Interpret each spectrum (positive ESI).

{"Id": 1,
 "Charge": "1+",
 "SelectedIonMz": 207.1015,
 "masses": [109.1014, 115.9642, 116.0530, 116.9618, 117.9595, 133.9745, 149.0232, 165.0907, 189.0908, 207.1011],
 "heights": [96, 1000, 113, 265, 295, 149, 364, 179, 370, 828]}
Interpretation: Composition C12H15O3+; not identified further. Retention 3709 s.

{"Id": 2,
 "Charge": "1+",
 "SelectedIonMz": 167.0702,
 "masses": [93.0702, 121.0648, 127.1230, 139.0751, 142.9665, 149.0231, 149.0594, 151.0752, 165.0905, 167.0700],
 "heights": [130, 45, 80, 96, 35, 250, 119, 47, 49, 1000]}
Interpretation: Likely formula C9H10O3 ([M+H]+, ion C9H11O3+). Retention 3709 s.

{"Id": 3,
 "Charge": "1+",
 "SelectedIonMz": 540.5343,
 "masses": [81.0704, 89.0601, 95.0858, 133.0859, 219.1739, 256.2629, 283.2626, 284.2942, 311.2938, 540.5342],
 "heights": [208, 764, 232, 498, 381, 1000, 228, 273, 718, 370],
 "label": ["C6H9+", "", "C7H11+", "", "C15H23O+", "C16H34NO+", "C18H35O2+", "C18H38NO+", "C20H39O2+", "precursor"]}
Interpretation: Best ion formula, uncertain: C34H70NO3+. Retention 3710 s.

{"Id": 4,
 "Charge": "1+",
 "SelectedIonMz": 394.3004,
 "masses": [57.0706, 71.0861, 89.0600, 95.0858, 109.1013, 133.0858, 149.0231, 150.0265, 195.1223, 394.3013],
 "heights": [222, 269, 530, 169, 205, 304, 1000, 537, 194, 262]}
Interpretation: By mass alone: 149.0231 C8H5O3+, 133.0858 C6H13O3+, 109.1013 C8H13+, 95.0858 C7H11+, 89.0600 C4H9O2+, 71.0861 C5H11+. Possible markers: 149.0231 (phthalate), 133.0858 (polyethylene glycol unit), 89.0600 (polyethylene glycol unit). Retention 3711 s.

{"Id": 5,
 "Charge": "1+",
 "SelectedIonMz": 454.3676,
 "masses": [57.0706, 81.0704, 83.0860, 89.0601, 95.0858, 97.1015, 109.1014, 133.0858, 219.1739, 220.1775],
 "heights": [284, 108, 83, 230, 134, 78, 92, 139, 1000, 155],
 "label": ["C4H9+", "C6H9+", "C6H11+", "", "C7H11+", "C7H13+", "C8H13+", "", "C15H23O+", ""]}
Interpretation: Best ion formula, uncertain: C30H48NO2+. Retention 3711 s.

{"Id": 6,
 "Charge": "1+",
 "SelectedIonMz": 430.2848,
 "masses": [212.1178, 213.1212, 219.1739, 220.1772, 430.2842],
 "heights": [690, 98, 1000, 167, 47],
 "label": ["C13H14N3+", "", "C15H23O+", "", "precursor"]}
Interpretation: Best ion formula, uncertain: C28H36N3O+. Retention 3712 s.
Structure candidates for C28H35N3O [M+H]+, most likely first: CC(C)(C)c1cc(CNC(=Nc2ccccc2)Nc2ccccc2)cc(C(C)(C)C)c1O (in silico): 0.13; other: 0.87

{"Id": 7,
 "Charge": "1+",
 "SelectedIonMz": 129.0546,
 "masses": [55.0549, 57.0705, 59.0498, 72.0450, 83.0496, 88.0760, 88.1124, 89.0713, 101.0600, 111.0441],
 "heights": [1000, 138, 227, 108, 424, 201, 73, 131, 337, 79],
 "label": ["C4H7+", "C4H9+", "C3H7O+", "", "C5H7O+", "", "", "", "C5H9O2+", "C6H7O2+"]}
Interpretation: Likely formula C6H8O3 ([M+H]+, ion C6H9O3+). Likely class: Lactones. Retention 3713 s.
Structure candidates for C6H8O3 [M+H]+, most likely first: Oxepane-2,7-dione, O=C1CCCCC(=O)O1: 0.14; other: 0.86

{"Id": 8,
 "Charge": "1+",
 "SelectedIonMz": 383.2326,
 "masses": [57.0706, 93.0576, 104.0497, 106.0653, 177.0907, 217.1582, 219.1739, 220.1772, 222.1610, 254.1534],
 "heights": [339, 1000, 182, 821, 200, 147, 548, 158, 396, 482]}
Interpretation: Candidate ion formulas, none certain: C23H31N2O3+ (57% of fragment height). The first would be C23H30N2O3 as [M+H]+. If C23H31N2O3+: peaks explained: 254.1534 C17H20NO+, 219.1739 C15H23O+, 217.1582 C15H21O+, 177.0907 C11H13O2+, 106.0653 C7H8N+, 104.0497 C7H6N+, 57.0706 C4H9+. Retention 3714 s.

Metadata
Sample origin: Nelumbo nucifera
Acquired on: Q Exactive
Study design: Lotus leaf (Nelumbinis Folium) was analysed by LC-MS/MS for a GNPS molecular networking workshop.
Run details: method: Q Exactive; material: leaf
Study: Workshop molecular network
